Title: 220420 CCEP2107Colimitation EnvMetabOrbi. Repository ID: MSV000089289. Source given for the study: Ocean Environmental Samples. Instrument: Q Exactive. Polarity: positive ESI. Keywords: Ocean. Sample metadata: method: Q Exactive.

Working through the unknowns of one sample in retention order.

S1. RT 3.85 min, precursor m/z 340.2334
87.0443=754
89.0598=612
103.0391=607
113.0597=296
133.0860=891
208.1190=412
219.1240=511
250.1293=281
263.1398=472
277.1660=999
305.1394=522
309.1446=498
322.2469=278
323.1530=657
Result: Best ion formula, uncertain: C15H34NO7+.

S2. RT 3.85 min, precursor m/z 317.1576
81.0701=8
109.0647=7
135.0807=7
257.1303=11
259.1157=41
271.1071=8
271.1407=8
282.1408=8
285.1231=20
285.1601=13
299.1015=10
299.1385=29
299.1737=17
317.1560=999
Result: The ion is C13H26NaO7+. Another ion of the same compound would help confirm this.

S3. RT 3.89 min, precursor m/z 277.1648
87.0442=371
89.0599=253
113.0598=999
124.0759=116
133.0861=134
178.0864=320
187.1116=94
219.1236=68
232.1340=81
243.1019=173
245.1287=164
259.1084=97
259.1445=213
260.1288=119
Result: Small ions: 133.0861 C6H13O3+, 124.0759 C7H10NO+, 113.0598 C6H9O2+, 89.0599 C4H9O2+, 87.0442 C4H7O2+. Possible markers: 89.0599 (polyethylene glycol unit).
